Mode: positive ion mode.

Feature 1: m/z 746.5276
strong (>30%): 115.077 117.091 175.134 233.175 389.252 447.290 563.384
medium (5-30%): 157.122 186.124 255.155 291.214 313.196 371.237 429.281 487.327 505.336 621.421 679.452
Small ions: 117.091 C6H13O2+. Observed at 8.5 min.

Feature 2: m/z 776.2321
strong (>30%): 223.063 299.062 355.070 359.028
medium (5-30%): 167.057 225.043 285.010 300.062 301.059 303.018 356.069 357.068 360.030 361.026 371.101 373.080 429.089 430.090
Reads as siloxane background ion. Observed at 9.0 min.

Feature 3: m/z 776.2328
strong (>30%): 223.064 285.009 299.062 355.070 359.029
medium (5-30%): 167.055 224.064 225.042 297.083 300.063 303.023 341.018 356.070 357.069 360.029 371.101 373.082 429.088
Reads as siloxane background ion. Observed at 9.0 min.

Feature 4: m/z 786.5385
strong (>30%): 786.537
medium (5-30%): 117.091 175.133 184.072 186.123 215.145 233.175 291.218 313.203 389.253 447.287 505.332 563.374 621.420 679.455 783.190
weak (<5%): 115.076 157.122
Small ions: 117.091 C6H13O2+, 115.076 C6H11O2+. Observed at 8.7 min.

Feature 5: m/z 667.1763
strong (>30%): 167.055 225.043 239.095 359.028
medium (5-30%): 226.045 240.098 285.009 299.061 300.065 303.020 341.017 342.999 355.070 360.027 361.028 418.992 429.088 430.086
Reads as siloxane background ion. Observed at 8.6 min.

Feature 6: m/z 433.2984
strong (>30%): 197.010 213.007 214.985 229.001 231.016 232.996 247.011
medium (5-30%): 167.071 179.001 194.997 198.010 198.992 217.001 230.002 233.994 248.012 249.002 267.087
Small ions: 167.071 C9H11O3+. Observed at 8.7 min.

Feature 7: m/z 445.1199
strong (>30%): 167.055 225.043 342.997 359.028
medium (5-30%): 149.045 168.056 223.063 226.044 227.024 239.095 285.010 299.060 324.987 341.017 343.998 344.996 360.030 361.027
Reads as siloxane background ion. Observed at 8.9 min.

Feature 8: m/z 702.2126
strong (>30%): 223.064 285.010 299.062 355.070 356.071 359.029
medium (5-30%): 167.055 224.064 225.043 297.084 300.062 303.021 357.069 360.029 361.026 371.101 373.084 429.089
Reads as siloxane background ion. Observed at 8.6 min.

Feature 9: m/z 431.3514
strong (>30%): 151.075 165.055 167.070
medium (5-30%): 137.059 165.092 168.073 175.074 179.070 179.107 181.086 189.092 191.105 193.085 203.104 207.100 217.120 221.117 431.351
Ion C28H47O3+, likely [M+H]+ of C28H46O3; structure open. Observed at 8.9 min.
Ranked candidates for C28H46O3 [M+H]+: CC1=C(C)C2=C(CCC(C)(CCCC(C)CCCC(C)CCCC(C)C)O2)C(=O)C1=O: 11% | CC(=CCC1=C(O)C(C)=C(C)C(=O)C1=O)CCCC(C)CCCC(C)CCCC(C)C: 6% | Cc1c(O)cc2c(c1C)OC(C)(CCCC(C)CCCC(C)CCCC(C)C)CC2=O: 5% | Cc1c(O)cc2c(c1C=O)OC(C)(CCCC(C)CCCC(C)CCCC(C)C)CC2: 3% | other: 75%
Peak assignments: 137.059: C8H9O2+ | 151.075: C9H11O2+ | 165.055: C9H9O3+ | 167.070: C9H11O3+ | 179.070: C10H11O3+ | 179.107: C11H15O2+ | 181.086: C10H13O3+ | 189.092: C12H13O2+ | 193.085: C11H13O3+ | 221.117: C13H17O3+ | 431.351: C28H47O3+ (precursor)

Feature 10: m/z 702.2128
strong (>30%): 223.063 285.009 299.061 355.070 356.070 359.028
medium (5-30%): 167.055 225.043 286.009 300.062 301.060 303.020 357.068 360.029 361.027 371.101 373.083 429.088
Reads as siloxane background ion. Observed at 8.7 min.

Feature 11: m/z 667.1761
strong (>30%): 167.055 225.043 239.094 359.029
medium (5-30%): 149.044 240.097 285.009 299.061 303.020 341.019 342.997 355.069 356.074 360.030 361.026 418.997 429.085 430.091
Reads as siloxane background ion. Observed at 8.6 min.

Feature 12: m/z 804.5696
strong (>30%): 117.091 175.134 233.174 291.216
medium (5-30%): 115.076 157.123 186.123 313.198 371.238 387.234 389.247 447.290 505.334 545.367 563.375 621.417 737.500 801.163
Small ions: 157.123 C9H17O2+, 117.091 C6H13O2+, 115.076 C6H11O2+. Observed at 8.9 min.

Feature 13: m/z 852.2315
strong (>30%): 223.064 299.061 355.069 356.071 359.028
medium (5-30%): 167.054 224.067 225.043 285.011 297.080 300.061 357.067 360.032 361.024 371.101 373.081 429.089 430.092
Reads as siloxane background ion. Observed at 8.8 min.

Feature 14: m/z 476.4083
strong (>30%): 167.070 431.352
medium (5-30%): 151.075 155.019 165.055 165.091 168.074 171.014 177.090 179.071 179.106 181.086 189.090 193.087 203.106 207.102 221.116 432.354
Best ion formula, uncertain: C30H54NO3+. A better scan would help confirm this. Observed at 9.0 min.
Peak assignments: 151.075: C9H11O2+ | 165.055: C9H9O3+ | 165.091: C10H13O2+ | 167.070: C9H11O3+ | 177.090: C11H13O2+ | 179.106: C11H15O2+ | 181.086: C10H13O3+ | 189.090: C12H13O2+ | 193.087: C11H13O3+ | 203.106: C13H15O2+ | 207.102: C12H15O3+ | 221.116: C13H17O3+ | 431.352: C28H47O3+ (loss of C2H7N)

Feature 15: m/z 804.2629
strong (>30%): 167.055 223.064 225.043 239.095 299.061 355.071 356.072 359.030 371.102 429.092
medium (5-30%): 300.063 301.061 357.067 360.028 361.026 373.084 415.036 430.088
Reads as siloxane background ion. Observed at 9.0 min.

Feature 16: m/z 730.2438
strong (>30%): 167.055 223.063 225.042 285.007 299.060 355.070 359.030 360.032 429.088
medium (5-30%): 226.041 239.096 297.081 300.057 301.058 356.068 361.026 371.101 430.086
Reads as siloxane background ion. Observed at 8.6 min.

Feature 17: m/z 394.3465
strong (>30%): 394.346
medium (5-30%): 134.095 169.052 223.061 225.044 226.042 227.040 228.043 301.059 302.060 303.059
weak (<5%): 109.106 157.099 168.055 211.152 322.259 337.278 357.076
Composition C28H44N+; not identified further. A better scan would help confirm this. Observed at 9.1 min.

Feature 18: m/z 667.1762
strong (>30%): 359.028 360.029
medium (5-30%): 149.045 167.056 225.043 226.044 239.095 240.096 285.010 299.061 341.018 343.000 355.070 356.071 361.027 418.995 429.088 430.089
Reads as siloxane background ion. Observed at 8.6 min.

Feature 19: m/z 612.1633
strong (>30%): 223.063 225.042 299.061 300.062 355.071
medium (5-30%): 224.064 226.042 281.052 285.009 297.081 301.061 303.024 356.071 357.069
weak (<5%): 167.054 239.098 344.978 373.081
Reads as siloxane background ion. Observed at 8.9 min.

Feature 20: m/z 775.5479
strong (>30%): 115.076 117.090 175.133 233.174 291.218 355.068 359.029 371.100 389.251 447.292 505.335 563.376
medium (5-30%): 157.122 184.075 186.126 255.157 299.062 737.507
Small ions: 115.076 C6H11O2+. Observed at 8.7 min.

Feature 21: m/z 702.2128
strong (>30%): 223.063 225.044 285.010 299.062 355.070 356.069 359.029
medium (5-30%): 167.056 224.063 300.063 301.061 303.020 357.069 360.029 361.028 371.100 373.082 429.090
Reads as siloxane background ion. Observed at 8.6 min.

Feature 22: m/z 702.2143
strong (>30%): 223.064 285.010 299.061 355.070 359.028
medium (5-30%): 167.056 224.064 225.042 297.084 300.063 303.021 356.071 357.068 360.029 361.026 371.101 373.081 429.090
Reads as siloxane background ion. Observed at 8.6 min.

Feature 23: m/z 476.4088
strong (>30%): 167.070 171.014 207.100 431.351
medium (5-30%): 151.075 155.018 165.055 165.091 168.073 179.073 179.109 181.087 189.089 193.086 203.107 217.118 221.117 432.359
Best ion formula, uncertain: C30H54NO3+. A better scan would help confirm this. Observed at 9.0 min.
Peak assignments: 151.075: C9H11O2+ | 165.055: C9H9O3+ | 165.091: C10H13O2+ | 167.070: C9H11O3+ | 193.086: C11H13O3+ | 203.107: C13H15O2+ | 207.100: C12H15O3+ | 221.117: C13H17O3+ | 431.351: C28H47O3+ (loss of C2H7N)

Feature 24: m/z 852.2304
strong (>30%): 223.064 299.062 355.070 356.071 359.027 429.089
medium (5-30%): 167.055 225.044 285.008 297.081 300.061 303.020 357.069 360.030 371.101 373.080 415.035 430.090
Reads as siloxane background ion. Observed at 8.8 min.

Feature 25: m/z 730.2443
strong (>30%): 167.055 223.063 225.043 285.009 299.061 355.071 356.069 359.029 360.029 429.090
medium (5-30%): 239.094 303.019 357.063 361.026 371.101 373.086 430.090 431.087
Reads as siloxane background ion. Observed at 8.7 min.

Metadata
Acquired on: maXis
Study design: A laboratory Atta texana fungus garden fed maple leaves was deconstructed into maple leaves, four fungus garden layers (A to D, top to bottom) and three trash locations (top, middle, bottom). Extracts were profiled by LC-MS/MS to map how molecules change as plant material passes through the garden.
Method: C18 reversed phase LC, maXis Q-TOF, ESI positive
Run type: blank
Dataset: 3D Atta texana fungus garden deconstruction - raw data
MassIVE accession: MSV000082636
